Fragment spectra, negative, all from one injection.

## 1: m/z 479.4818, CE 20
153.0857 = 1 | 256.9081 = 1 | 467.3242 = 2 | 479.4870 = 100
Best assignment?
Best ion formula, uncertain: C32H63O2-. A better scan would help confirm this. It comes off at 6.9 min.

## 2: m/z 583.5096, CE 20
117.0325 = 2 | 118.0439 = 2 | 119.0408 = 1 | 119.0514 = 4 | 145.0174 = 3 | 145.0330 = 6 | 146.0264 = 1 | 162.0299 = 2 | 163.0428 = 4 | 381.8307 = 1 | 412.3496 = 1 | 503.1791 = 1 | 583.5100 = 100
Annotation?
The ion is C39H67O3-. A better scan would help confirm this. It comes off at 6.9 min.

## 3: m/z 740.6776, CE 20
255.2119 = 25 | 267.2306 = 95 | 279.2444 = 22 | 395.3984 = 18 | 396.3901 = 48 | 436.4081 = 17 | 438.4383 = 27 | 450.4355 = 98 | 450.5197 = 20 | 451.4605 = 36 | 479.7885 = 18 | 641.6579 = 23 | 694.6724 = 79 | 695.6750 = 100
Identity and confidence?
The ion is C45H90NO6-. It comes off at 6.6 min.

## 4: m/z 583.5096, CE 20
118.0459 = 2 | 119.0500 = 2 "C8H7O-" | 132.0415 = 1 | 145.0307 = 11 "C9H5O2-" | 146.0328 = 3 | 147.0457 = 1 "C9H7O2-" | 162.0371 = 1 | 163.0394 = 2 "C9H7O3-" | 370.8038 = 1 | 381.8138 = 1 | 541.0630 = 2 | 564.7424 = 1 | 583.5084 = 100 "C39H67O3- (precursor)"
Best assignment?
Tentatively triacontyl 3-(4-hydroxyphenyl)prop-2-enoate, CCCCCCCCCCCCCCCCCCCCCCCCCCCCCCOC(=O)C=Cc1ccc(O)cc1 or a related isomer (C39H68O3, [M-H]-). Likely class: Cinnamic acids and derivatives. A better scan would help confirm this. Estimated probability 0.64. It comes off at 6.9 min.
Possible structures for C39H68O3 [M-H]- (probability): triacontyl 3-(4-hydroxyphenyl)prop-2-enoate, CCCCCCCCCCCCCCCCCCCCCCCCCCCCCCOC(=O)C=Cc1ccc(O)cc1 (0.64) | something else (0.36)

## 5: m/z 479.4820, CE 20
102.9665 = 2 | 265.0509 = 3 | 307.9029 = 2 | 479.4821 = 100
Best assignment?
Best ion formula, uncertain: C32H63O2-. A better scan would help confirm this. It comes off at 6.9 min.

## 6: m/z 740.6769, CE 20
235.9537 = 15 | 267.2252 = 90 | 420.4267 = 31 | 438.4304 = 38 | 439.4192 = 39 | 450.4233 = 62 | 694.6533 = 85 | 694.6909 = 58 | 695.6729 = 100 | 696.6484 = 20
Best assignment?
Best ion formula, uncertain: C45H90NO6-. It comes off at 6.6 min.

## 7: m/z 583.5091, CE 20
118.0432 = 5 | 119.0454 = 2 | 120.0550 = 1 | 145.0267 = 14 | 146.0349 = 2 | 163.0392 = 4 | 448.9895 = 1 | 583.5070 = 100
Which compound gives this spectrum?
The ion is C39H67O3-. A better scan would help confirm this. It comes off at 6.9 min.

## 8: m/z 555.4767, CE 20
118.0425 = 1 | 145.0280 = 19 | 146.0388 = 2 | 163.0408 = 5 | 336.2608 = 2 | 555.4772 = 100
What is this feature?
Likely formula C37H64O3 ([M-H]-, ion C37H63O3-). It comes off at 6.5 min.

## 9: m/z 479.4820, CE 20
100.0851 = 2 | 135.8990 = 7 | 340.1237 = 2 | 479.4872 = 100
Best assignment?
Best ion formula, uncertain: C32H63O2-. A better scan would help confirm this. It comes off at 6.8 min.

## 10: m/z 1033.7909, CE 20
113.0206 = 2 | 255.2322 = 26 "C16H31O2-" | 279.2365 = 5 | 280.2282 = 2 | 281.2493 = 4 "C18H33O2-" | 283.2664 = 4 "C18H35O2-" | 631.2689 = 1 | 771.5337 = 1 "C42H75O12-" | 772.5645 = 1 | 777.5468 = 9 "C45H77O10-" | 778.5648 = 5 | 796.5680 = 2 | 797.5860 = 3 "C45H81O11-" | 1033.7928 = 100 "C61H109O12- (precursor)"
Identity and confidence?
Best ion formula, uncertain: C61H109O12-. Estimated probability 0.58. It comes off at 6.8 min.
Possible structures for C61H110O12 [M-H]- (probability): CCCCCC=CCC=CCCCCCCCC(=O)OCC(COC1OC(C(=O)O)C(O)C(O)C1OC(=O)CCCCCCCCCCCCCCCCC)OC(=O)CCCCCCCCCCCCCCC (0.15) | CCCCCC=CCC=CCCCCCCCC(=O)OC1C(OCC(COC(=O)CCCCCCCCCCCCCCCCC)OC(=O)CCCCCCCCCCCCCCC)OC(C(=O)O)C(O)C1O (0.13) | CCCCCC=CCC=CCCCCCCCC(=O)OCC(COC1OC(C(=O)O)C(O)C(O)C1OC(=O)CCCCCCCCCCCCCCC)OC(=O)CCCCCCCCCCCCCCCCC (0.05) | something else (0.67)

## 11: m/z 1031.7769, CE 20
255.2332 = 26 "C16H31O2-" | 256.2348 = 4 | 279.2303 = 7 | 281.2481 = 9 "C18H33O2-" | 282.2568 = 3 | 283.2456 = 2 "C21H31-" | 333.2731 = 2 | 511.2906 = 2 | 750.5535 = 3 | 767.5264 = 3 "C43H75O11-" | 769.5627 = 2 "C47H77O8-" | 775.5142 = 5 | 776.5660 = 2 | 1031.7755 = 100 "C61H107O12- (precursor)"
Which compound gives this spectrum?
Best ion formula, uncertain: C61H107O12-. Estimated probability 0.56. It comes off at 6.5 min.
Possible structures for C61H108O12 [M-H]- (probability): CCCCCC=CCC=CCCCCCCCC(=O)OCC(COC1OC(C(=O)O)C(O)C(O)C1OC(=O)CCCCCCCCCCCCCCC)OC(=O)CCCCCCCC=CCCCCCCCC (0.15) | CCCCCC=CCC=CCC=CCCCCCCCCC(=O)OC1C(OCC(COC(=O)CCCCCCCCCCCCCCC)OC(=O)CCCCCCCCCCCCC)OC(C(=O)O)C(O)C1O (0.06) | CCCCCC=CCC=CCCCCCCCC(=O)OC1C(OCC(COC(=O)CCCCCCCC=CCCCCCCCC)OC(=O)CCCCCCCCCCCCCCC)OC(C(=O)O)C(O)C1O (0.05) | CCCCCC=CCC=CCCCCCCCC(=O)OCC(COC1OC(C(=O)O)C(O)C(O)C1OC(=O)CCCCCCCC=CCCCCCCCC)OC(=O)CCCCCCCCCCCCCCC (0.04) | CCCCCC=CCC=CCC=CCCCCCCCCC(=O)OCC(COC1OC(C(=O)O)C(O)C(O)C1OC(=O)CCCCCCCCCCCCCCC)OC(=O)CCCCCCCCCCCCC (0.03) | something else (0.67)

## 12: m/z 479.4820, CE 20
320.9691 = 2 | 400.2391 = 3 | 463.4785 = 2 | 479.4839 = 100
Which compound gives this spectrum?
Best ion formula, uncertain: C32H63O2-. A better scan would help confirm this. It comes off at 6.8 min.

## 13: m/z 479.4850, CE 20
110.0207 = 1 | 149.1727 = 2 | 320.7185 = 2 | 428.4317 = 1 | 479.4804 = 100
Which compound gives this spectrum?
Best ion formula, uncertain: C32H63O2-. It comes off at 6.9 min.

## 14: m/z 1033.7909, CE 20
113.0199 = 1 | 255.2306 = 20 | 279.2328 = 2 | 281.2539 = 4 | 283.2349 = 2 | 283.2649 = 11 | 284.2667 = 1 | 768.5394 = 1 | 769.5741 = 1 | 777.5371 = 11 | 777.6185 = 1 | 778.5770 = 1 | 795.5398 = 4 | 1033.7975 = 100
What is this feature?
Best ion formula, uncertain: C61H109O12-. It comes off at 6.8 min.

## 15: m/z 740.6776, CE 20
152.9860 = 45 | 255.2420 = 73 | 273.1772 = 7 | 280.2251 = 8 | 395.3886 = 12 "C26H51O2-" | 436.4155 = 13 "C28H54NO2-" | 438.4489 = 21 | 450.4348 = 13 "C29H56NO2-" | 662.6344 = 11 | 676.6655 = 8 "C44H86NO3- loss of CH2O2 + H2O" | 694.6748 = 100 "C44H88NO4- loss of CH2O2" | 695.6812 = 68 | 696.6905 = 38 "C44H90NO4- loss of CO2" | 722.6518 = 10
Identity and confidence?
Best ion formula, uncertain: C45H90NO6-. Likely class: Sphingolipids. Estimated probability 0.74. It comes off at 6.6 min.

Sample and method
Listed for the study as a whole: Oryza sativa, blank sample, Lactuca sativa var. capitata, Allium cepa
MS platform: Waters Xevo G2 Q-Tof
Run details: organism: Ananas comosus; tissue: vegetative shoot apex, leaf
Title: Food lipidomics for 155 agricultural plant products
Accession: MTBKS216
